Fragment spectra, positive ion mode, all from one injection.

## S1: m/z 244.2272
81.071:16 83.086:91[C6H11+ (C8H19NO2 lost)] 95.086:25 107.087:16 114.129:80 120.082:16 128.143:158[C8H18N+ (C6H12O2 lost)] 198.222:724[C13H28N+ (CH2O2 lost)] 199.225:135 226.184:27 240.913:27 244.227:999[C14H30NO2+ precursor]
What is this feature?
C14H30NO2+; most likely C14H29NO2 as [M+H]+. No structure assigned. Class: Carboxylic acids and derivatives. tR 211 s.
Possible structures for C14H29NO2 [M+H]+ (probability): CCCCCCCCNC(C(=O)O)C(C)CC (0.24); 2-Amino-tetradecanoic acid, CCCCCCCCCCCCC(N)C(=O)O (0.05); CCCCCCNC(CCCCCC)C(=O)O (in silico) (0.03); CCCCCCCNC(CCCCC)C(=O)O (in silico) (0.03); not listed (0.65)

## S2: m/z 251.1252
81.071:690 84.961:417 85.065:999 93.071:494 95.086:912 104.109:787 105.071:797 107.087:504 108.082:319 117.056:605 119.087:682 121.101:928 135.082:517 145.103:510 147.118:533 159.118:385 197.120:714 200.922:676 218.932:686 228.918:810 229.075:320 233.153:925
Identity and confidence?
Low-mass fragments fit 121.101 C9H13+, 95.086 C7H11+, 85.065 C5H9O+. No confident formula. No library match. tR 209 s.

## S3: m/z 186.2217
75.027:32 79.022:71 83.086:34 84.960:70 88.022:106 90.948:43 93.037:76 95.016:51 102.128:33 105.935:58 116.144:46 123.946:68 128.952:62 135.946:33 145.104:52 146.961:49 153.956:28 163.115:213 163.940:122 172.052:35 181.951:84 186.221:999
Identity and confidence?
Ion formula probably C12H28N+. The call may need more than this one scan. tR 200 s.

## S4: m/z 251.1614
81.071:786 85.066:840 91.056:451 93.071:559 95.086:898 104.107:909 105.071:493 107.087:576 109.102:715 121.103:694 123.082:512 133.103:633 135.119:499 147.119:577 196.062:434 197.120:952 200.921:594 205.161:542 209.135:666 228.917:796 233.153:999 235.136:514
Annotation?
Low-mass fragments fit 104.107 C5H14NO+, 95.086 C7H11+. No confident formula. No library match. tR 211 s.

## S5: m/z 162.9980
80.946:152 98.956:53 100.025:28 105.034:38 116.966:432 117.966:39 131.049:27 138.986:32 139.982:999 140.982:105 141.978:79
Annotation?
Likely inorganic or metal-containing ion. tR 197 s.

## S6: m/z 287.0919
81.071:57 90.977:141 93.071:52 95.087:73 107.049:263[C7H7O+ (C9H8O4 lost)] 109.103:56 121.029:165[C7H5O2+ (C9H10O3 lost)] 121.102:58 124.089:98 131.087:51 133.103:52 137.062:64 165.116:64 166.100:82 181.050:343[C9H9O4+ (C7H6O lost)] 185.135:52 193.049:999[C10H9O4+ (C6H6O lost)] 194.053:140 220.938:61 243.177:52 247.169:102 287.091:922[C16H15O5+ precursor]
What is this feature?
C16H15O5+; most likely C16H14O5 as [M+H]+. No structure assigned. tR 207 s.

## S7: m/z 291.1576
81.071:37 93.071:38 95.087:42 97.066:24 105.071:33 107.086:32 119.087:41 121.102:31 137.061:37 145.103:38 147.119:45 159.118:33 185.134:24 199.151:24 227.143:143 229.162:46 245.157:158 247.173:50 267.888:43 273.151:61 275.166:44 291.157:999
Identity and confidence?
Neutral losses: CH2O2 + H2O to 227.143. Low-mass fragments fit 121.102 C9H13+. No confident formula. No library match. tR 201 s.

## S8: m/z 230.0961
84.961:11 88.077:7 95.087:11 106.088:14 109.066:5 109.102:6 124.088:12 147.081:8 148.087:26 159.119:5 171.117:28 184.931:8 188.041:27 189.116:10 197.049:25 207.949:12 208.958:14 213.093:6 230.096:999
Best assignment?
No confident formula. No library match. tR 196 s.

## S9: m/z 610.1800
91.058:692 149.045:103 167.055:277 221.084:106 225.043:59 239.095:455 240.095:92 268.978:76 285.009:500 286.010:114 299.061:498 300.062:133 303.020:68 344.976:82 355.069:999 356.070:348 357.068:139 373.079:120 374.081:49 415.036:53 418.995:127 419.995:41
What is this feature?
Likely siloxane background ion. tR 205 s.

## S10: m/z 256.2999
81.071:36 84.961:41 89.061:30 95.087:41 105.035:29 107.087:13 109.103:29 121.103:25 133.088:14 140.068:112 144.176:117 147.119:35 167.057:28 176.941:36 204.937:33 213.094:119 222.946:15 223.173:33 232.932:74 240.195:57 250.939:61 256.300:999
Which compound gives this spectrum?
Ion formula probably C17H38N+. This scan alone may not settle the call. tR 212 s.

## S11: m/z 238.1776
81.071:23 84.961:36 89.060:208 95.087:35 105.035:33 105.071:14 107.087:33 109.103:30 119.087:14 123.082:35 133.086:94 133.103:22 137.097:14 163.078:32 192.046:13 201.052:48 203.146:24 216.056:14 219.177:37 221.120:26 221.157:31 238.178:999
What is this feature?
The ion is C12H25NNaO2+. Another ion of the same compound would help confirm this. tR 206 s.

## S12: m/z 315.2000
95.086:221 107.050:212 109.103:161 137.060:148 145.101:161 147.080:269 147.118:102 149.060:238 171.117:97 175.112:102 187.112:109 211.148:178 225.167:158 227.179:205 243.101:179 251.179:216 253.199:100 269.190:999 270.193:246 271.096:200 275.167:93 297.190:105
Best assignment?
Neutral losses: H2O to 297.190. Low-mass fragments fit 107.050 C7H7O+, 95.086 C7H11+. No confident formula. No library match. tR 204 s.

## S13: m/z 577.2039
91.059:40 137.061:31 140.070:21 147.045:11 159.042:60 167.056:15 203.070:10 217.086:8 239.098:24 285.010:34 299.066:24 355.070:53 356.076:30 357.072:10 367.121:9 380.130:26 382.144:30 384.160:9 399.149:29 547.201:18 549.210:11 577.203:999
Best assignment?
Neutral losses: CO to 549.210. No confident formula. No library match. tR 200 s.

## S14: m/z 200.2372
85.102:12[C6H13+ (C7H17N lost)] 88.969:7 116.144:106[C7H18N+ (C6H12 lost)] 117.147:10 125.961:5 128.951:32 135.945:11 146.961:24 153.956:8 158.961:13 200.237:999[C13H30N+ precursor]
Best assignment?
The ion is C13H30N+. Class: Organonitrogen compounds. This scan alone may not settle the call. tR 209 s.

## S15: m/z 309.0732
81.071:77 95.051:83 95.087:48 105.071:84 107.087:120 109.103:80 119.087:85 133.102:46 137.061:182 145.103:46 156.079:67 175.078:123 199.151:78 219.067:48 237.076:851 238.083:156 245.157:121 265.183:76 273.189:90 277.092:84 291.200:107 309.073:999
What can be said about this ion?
Ion formula probably C16H14NaO5+. This scan alone may not settle the call. tR 206 s.

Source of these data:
Organism listed for the study: Homo sapiens
Mass spectrometer: Q Exactive
Preparation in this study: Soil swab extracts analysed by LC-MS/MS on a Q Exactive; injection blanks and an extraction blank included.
Time: 2 days since placement
Setting: pine forest
Treatment: corpse decomposition
Health: pre rupture
Material: soil beneath corpse left hip
Title: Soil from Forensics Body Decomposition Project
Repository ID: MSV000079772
